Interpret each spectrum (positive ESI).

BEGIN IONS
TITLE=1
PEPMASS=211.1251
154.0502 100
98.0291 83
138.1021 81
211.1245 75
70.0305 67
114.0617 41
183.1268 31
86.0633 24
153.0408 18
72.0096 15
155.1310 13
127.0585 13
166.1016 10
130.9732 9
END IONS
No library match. No confident formula. It comes off at 3.9 min.

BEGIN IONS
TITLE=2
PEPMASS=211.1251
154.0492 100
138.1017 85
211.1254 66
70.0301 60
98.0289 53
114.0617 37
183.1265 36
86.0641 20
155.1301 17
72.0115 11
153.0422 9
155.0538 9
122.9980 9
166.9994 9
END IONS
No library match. No confident formula. It comes off at 3.9 min.

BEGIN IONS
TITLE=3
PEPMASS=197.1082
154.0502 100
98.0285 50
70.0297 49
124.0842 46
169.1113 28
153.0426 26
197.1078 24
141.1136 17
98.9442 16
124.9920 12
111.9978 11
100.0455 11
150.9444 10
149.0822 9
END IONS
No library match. No confident formula. It comes off at 3.9 min.

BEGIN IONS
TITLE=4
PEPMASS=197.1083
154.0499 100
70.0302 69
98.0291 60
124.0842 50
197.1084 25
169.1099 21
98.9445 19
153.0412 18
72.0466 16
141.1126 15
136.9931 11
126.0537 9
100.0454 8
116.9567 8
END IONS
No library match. No confident formula. It comes off at 4.0 min.

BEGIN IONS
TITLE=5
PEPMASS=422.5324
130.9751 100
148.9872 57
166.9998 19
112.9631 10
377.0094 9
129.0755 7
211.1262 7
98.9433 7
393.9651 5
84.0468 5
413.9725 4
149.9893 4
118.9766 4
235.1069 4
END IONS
Reads as inorganic or metal-containing ion. Estimated probability 0.80. It comes off at 4.0 min.

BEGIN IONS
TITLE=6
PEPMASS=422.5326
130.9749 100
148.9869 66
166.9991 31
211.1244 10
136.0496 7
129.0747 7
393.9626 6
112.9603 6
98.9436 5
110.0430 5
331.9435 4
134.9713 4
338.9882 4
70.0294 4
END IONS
Reads as inorganic or metal-containing ion. Estimated probability 0.80. It comes off at 4.1 min.

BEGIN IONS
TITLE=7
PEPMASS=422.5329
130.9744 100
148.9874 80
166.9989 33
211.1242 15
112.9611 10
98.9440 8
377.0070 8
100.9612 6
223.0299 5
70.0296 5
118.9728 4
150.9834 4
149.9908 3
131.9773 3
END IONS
Reads as inorganic or metal-containing ion. Estimated probability 0.80. It comes off at 4.1 min.

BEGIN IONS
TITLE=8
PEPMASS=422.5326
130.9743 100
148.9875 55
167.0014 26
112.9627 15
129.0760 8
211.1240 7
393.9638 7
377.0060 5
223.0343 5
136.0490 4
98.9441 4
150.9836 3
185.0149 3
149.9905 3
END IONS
Reads as inorganic or metal-containing ion. Estimated probability 0.80. It comes off at 4.1 min.

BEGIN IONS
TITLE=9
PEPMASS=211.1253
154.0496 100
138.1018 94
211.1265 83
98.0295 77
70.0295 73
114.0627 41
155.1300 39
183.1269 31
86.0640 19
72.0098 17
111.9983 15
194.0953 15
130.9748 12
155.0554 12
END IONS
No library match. No confident formula. It comes off at 4.4 min.

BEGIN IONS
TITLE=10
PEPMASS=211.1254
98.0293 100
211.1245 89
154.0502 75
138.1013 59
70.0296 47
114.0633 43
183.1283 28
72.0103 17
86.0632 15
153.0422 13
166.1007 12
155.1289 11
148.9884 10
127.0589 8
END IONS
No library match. No confident formula. It comes off at 4.5 min.

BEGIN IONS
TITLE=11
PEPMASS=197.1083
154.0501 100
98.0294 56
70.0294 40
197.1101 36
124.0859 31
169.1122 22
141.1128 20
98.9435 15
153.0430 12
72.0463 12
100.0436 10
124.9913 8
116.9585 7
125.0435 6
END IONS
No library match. No confident formula. Precursor loses CO to 169.1122. It comes off at 4.5 min.

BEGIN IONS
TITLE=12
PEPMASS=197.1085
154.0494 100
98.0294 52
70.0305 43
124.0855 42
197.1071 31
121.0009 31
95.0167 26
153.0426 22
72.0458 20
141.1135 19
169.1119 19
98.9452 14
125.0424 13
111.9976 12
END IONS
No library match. No confident formula. It comes off at 4.6 min.

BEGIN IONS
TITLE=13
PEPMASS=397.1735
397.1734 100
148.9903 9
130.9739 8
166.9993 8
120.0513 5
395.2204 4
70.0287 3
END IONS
Ion formula probably C20H26N2NaO5+. A better scan would help confirm this. It comes off at 4.6 min.

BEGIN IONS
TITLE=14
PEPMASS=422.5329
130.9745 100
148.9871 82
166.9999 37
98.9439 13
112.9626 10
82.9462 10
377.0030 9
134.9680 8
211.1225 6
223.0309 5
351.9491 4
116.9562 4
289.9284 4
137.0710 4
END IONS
Reads as inorganic or metal-containing ion. Estimated probability 0.80. It comes off at 4.7 min.

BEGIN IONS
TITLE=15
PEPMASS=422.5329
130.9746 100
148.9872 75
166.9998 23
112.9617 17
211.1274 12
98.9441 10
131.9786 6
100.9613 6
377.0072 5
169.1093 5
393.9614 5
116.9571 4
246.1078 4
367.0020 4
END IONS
Reads as inorganic or metal-containing ion. Estimated probability 0.80. It comes off at 4.7 min.

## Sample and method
Source given for the study: Skin microbe isolates
Mass spectrometer: impact HD
Preparation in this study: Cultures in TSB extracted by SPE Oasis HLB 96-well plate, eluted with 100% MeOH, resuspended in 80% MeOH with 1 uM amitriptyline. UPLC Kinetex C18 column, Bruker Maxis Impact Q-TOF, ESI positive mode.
Material: culture extract of skin isolate
Setting: human skin isolate
Medium: TSB
Extract: SPE HLB, 100% MeOH elution
Title: Human Skin Microbiome Isolates
Repository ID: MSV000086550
